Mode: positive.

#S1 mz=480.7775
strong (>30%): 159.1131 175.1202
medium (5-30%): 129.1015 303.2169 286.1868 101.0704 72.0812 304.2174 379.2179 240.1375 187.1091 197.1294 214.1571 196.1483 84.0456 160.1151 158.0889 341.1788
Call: Small ions: 159.1131 C7H15N2O2+, 101.0704 C4H9N2O+, 72.0812 C4H10N+. No formula scored well. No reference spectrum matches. Retention time: 2.1 min.

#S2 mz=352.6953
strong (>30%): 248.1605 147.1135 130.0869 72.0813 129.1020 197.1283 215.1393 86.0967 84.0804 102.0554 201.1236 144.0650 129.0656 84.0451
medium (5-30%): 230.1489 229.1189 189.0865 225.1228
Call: Small ions: 147.1135 C6H15N2O2+, 130.0869 C6H12NO2+, 129.1020 C6H13N2O+, 129.0656 C5H9N2O2+, 102.0554 C4H8NO2+, 86.0967 C5H12N+, 84.0804 C5H10N+, 72.0813 C4H10N+. Commonly read as 86.0967 (leucine or isoleucine immonium), 84.0804 (lysine or pipecolate immonium), though other structures fit. No formula scored well. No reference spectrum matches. Retention time: 2.1 min.

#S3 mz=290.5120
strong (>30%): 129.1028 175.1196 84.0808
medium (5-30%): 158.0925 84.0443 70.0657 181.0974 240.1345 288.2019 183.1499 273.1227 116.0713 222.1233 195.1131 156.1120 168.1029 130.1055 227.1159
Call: Small ions: 84.0808 C5H10N+, 84.0443 C4H6NO+, 70.0657 C4H8N+. Commonly read as 84.0808 (lysine or pipecolate immonium), 84.0443 (glutamate or glutamine fragment), 70.0657 (proline immonium), though other structures fit. No formula scored well. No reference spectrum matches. Retention time: 2.1 min.

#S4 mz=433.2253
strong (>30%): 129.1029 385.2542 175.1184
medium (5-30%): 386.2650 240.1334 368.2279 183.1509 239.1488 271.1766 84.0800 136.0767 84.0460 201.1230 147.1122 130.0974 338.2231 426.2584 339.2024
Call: Small ions: 130.0974 C5H12N3O+, 129.1029 C6H13N2O+. No formula scored well. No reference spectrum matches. Retention time: 2.2 min.

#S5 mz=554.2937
strong (>30%): 209.1397 [C10H17N4O+] 110.0715 [C5H8N3+] 237.1344 554.2966 [C24H40N7O8+ (precursor)]
medium (5-30%): 164.1182 [C9H14N3+] 352.1598 334.1497 [C14H24NO8+] 210.1420 138.0673 423.1993 [C18H27N6O6+ (C6H13NO2 lost)]
weak (<5%): 111.0751 232.9849 215.1046 [C10H11N6+] 187.0716 [C7H11N2O4+] 238.1355 192.1105 424.1979 286.1410
Call: Ion C24H40N7O8+, likely [M+H]+ of C24H39N7O8; structure open. Likely class: Polypeptides. Retention time: 2.5 min.

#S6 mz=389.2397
strong (>30%): 173.1288 [C8H17N2O2+]
medium (5-30%): 201.1229 [C9H17N2O3+ (C8H16N2O3 lost)] 189.1248 110.0709 [C5H8N3+] 128.1064 [C7H14NO+] 174.1320 101.0709 [C4H9N2O+] 143.1176 [C7H15N2O+]
weak (<5%): 118.0864 [C5H12NO2+] 171.1138 [C8H15N2O2+] 129.1024 110.0975 175.1193 181.1103 209.1025 155.1176 192.0787 136.0853
Call: Ion C17H33N4O6+, likely [M+H]+ of C17H32N4O6; structure open. Retention time: 2.6 min.

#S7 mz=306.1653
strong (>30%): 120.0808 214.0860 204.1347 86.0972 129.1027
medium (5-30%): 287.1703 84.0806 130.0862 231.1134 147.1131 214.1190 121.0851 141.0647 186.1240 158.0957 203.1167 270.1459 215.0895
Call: Small ions: 147.1131 C6H15N2O2+, 130.0862 C6H12NO2+, 129.1027 C6H13N2O+, 120.0808 C8H10N+, 84.0806 C5H10N+. Commonly read as 120.0808 (phenylalanine immonium), 84.0806 (lysine or pipecolate immonium), though other structures fit. No formula scored well. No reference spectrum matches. Retention time: 2.7 min.

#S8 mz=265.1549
strong (>30%): 120.0808 [C8H10N+ (C6H11NO3 lost)] 72.0811 [C4H10N+ (C10H11NO3 lost)]
medium (5-30%): 166.0865 [C9H12NO2+ (C5H9NO lost)] 121.0841 103.0545 [C8H7+ (C6H14N2O3 lost)]
weak (<5%): 165.9957 131.0490 107.0483 146.0608 167.0882 149.0610 199.0256
Call: Ion C14H21N2O3+, likely [M+H]+ of C14H20N2O3; structure open. Likely class: Carboxylic acids and derivatives. Retention time: 2.7 min.
Possible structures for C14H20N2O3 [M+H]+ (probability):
  Valylphenylalanine, CC(C)C(N)C(=O)NC(Cc1ccccc1)C(=O)O: 10%
  not listed: 90%

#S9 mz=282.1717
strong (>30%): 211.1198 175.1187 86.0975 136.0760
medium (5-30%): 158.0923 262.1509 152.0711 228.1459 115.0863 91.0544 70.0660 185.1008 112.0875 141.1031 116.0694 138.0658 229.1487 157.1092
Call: Small ions: 152.0711 C8H10NO2+, 136.0760 C8H10NO+, 91.0544 C7H7+. Commonly read as 136.0760 (tyrosine immonium), 91.0544 (benzyl or tropylium), though other structures fit. No formula scored well. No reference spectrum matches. Retention time: 2.7 min.

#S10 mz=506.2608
strong (>30%): 279.1332
medium (5-30%): 117.1022 [C5H13N2O+] 280.1360 228.1349 [C10H18N3O3+] 194.0824 211.1082 [C10H15N2O3+] 182.0812 [C9H12NO3+]
weak (<5%): 209.0901 70.0638 281.1362 233.1304 72.0817 229.1377 200.1403 389.1836 165.0546 129.0686 195.0876
Call: Tentative composition C24H36N5O7+. Retention time: 2.8 min.

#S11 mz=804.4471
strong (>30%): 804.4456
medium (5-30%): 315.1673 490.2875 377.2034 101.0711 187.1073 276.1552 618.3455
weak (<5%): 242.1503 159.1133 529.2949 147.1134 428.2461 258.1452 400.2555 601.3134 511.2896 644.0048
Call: Small ions: 159.1133 C7H15N2O2+, 147.1134 C6H15N2O2+, 101.0711 C4H9N2O+. No formula scored well. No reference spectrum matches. Retention time: 2.8 min.

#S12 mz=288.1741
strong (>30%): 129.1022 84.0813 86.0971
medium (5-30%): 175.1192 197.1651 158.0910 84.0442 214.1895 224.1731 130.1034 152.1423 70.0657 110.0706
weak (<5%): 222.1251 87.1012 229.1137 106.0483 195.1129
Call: Small ions: 129.1022 C6H13N2O+, 84.0813 C5H10N+, 84.0442 C4H6NO+, 70.0657 C4H8N+. Commonly read as 84.0813 (lysine or pipecolate immonium), though other structures fit. No formula scored well. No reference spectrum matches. Retention time: 2.8 min.

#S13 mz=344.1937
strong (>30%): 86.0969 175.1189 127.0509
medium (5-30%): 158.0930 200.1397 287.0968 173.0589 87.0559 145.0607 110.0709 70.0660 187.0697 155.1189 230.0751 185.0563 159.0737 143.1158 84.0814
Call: Small ions: 145.0607 C5H9N2O3+, 127.0509 C5H7N2O2+, 110.0709 C5H8N3+, 87.0559 C3H7N2O+, 86.0969 C5H12N+, 84.0814 C5H10N+. Commonly read as 110.0709 (histidine immonium), 86.0969 (leucine or isoleucine immonium), though other structures fit. No formula scored well. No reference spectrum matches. Retention time: 2.8 min.

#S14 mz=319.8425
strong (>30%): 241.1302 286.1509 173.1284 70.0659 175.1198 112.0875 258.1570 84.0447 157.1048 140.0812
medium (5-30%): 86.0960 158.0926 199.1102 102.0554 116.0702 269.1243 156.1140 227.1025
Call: Small ions: 116.0702 C5H10NO2+, 102.0554 C4H8NO2+, 86.0960 C5H12N+, 84.0447 C4H6NO+. Commonly read as 86.0960 (leucine or isoleucine immonium), 84.0447 (glutamate or glutamine fragment), though other structures fit. No formula scored well. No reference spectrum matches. Retention time: 2.8 min.

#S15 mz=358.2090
strong (>30%): 155.0818 [C7H11N2O2+] 158.0928 [C6H12N3O2+] 70.0658 [C4H8N+] 129.1032 [C6H13N2O+] 127.0878 175.1190 [C6H15N4O2+ (C9H13NO3 lost)] 86.0962 [C5H12N+] 245.1241 [C9H17N4O4+ (C6H11NO lost)] 332.1551 349.1817
medium (5-30%): 115.0868 [C5H11N2O+] 157.0972 [C7H13N2O2+] 110.0705 [C5H8N3+] 130.0613 [C4H8N3O2+] 173.1281 [C8H17N2O2+ (C7H11N3O3 lost)] 175.0706 [C6H11N2O4+ (C9H17N3O lost)] 116.0714 [C5H10NO2+] 185.0932 [C8H13N2O3+ (C7H15N3O2 lost)]
Call: Tentative composition C15H28N5O5+. Retention time: 2.9 min.

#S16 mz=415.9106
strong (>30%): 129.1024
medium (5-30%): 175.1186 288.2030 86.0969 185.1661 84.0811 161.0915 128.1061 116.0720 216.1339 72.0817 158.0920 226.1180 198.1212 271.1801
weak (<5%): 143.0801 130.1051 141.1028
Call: Small ions: 158.0920 C6H12N3O2+, 129.1024 C6H13N2O+, 86.0969 C5H12N+, 84.0811 C5H10N+. Commonly read as 86.0969 (leucine or isoleucine immonium), 84.0811 (lysine or pipecolate immonium), though other structures fit. No formula scored well. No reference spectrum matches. Retention time: 2.9 min.

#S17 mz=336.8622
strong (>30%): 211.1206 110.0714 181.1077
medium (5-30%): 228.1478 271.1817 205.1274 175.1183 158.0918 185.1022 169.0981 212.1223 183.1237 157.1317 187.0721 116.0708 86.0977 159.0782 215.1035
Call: Small ions: 116.0708 C5H10NO2+, 110.0714 C5H8N3+. Commonly read as 110.0714 (histidine immonium), though other structures fit. No formula scored well. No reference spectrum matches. Retention time: 2.9 min.

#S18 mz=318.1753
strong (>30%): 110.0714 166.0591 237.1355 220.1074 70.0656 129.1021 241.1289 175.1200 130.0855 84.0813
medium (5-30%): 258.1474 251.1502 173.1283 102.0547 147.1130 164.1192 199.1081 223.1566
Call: Small ions: 173.1283 C8H17N2O2+, 147.1130 C6H15N2O2+, 129.1021 C6H13N2O+, 110.0714 C5H8N3+, 102.0547 C4H8NO2+, 84.0813 C5H10N+, 70.0656 C4H8N+. Commonly read as 110.0714 (histidine immonium), 84.0813 (lysine or pipecolate immonium), 70.0656 (proline immonium), though other structures fit. No formula scored well. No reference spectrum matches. Retention time: 2.9 min.

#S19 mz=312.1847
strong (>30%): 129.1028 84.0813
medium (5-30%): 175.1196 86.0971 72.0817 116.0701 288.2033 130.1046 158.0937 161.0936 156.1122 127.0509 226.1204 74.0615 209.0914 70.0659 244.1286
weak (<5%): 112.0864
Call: Small ions: 129.1028 C6H13N2O+, 86.0971 C5H12N+, 84.0813 C5H10N+. Commonly read as 86.0971 (leucine or isoleucine immonium), 84.0813 (lysine or pipecolate immonium), though other structures fit. No formula scored well. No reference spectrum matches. Retention time: 2.9 min.

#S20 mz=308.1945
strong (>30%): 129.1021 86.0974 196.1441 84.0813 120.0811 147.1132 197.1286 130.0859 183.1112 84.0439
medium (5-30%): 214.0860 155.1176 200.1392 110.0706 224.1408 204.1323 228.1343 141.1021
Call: Small ions: 147.1132 C6H15N2O2+, 141.1021 C7H13N2O+, 129.1021 C6H13N2O+, 84.0813 C5H10N+, 84.0439 C4H6NO+. Commonly read as 84.0813 (lysine or pipecolate immonium), 84.0439 (glutamate or glutamine fragment), though other structures fit. No formula scored well. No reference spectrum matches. Retention time: 2.9 min.

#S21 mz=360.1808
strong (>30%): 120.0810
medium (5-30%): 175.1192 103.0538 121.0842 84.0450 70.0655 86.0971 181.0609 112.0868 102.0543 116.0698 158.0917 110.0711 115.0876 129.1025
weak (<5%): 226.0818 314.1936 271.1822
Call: Small ions: 129.1025 C6H13N2O+, 120.0810 C8H10N+, 112.0868 C5H10N3+, 110.0711 C5H8N3+, 103.0538 C8H7+, 86.0971 C5H12N+, 84.0450 C4H6NO+, 70.0655 C4H8N+. Commonly read as 120.0810 (phenylalanine immonium), though other structures fit. No formula scored well. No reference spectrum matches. Retention time: 2.9 min.

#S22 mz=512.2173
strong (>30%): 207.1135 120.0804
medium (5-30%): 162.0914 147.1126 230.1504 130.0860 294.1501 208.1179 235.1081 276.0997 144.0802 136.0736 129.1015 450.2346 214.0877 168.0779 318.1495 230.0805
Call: Small ions: 147.1126 C6H15N2O2+, 130.0860 C6H12NO2+, 120.0804 C8H10N+. Commonly read as 120.0804 (phenylalanine immonium), though other structures fit. No formula scored well. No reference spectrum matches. Retention time: 2.9 min.

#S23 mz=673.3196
strong (>30%): 673.3173 [C32H45N6O10+ (precursor)] 223.1081 [C11H15N2O3+] 251.1022 [C12H15N2O4+] 276.1556 [C11H22N3O5+] 120.0813 [C8H10N+] 423.2227
medium (5-30%): 258.1447 [C11H20N3O4+] 147.1137 [C6H15N2O2+] 398.1711 [C21H24N3O5+] 129.1025 [C6H13N2O+] 249.1249 277.1187 [C14H17N2O4+] 224.1096 240.1315 424.2266 130.0854 259.1494 387.2057
Call: Ion C32H45N6O10+, likely [M+H]+ of C32H44N6O10; structure open. Retention time: 3.0 min.
Possible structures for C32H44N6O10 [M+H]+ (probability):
  NCCCCC(NC(=O)C(CCC(=O)O)NC(=O)C(Cc1ccccc1)NC(=O)C(CO)NC(=O)C(N)Cc1ccc(O)cc1)C(=O)O (in silico): 9%
  CC(NC(=O)C(CCC(=O)O)NC(=O)C(N)Cc1ccc(O)cc1)C(=O)NC(Cc1ccc(O)cc1)C(=O)NC(CCCCN)C(=O)O: 7%
  NCCCCC(NC(=O)C(Cc1ccc(O)cc1)NC(=O)C(CO)NC(=O)C(CCC(=O)O)NC(=O)C(N)Cc1ccccc1)C(=O)O (in silico): 3%
  not listed: 81%

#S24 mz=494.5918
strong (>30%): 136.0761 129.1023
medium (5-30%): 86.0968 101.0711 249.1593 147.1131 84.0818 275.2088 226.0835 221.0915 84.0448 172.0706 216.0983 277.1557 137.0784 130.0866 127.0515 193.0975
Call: Small ions: 147.1131 C6H15N2O2+, 136.0761 C8H10NO+, 130.0866 C6H12NO2+, 129.1023 C6H13N2O+, 101.0711 C4H9N2O+, 86.0968 C5H12N+, 84.0448 C4H6NO+. Commonly read as 136.0761 (tyrosine immonium), 86.0968 (leucine or isoleucine immonium), though other structures fit. No formula scored well. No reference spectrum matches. Retention time: 3.0 min.

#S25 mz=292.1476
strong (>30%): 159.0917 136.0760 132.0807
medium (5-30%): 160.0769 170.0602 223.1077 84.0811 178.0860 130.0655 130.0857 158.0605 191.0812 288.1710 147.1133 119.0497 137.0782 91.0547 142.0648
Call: Small ions: 159.0917 C10H11N2+, 147.1133 C6H15N2O2+, 142.0648 C10H8N+, 136.0760 C8H10NO+, 132.0807 C9H10N+, 130.0655 C9H8N+, 91.0547 C7H7+, 84.0811 C5H10N+. Commonly read as 159.0917 (tryptophan immonium), 136.0760 (tyrosine immonium), 130.0655 (indole methylene), though other structures fit. Formula candidates: C15H22N3OS+ 0.13. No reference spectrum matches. Retention time: 3.0 min.

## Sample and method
Organism: Homo sapiens
Acquired on: maXis
Material: blood plasma
Clinical group: HIV+, Lifetime MDD
Mdd onset: After HIV
Title: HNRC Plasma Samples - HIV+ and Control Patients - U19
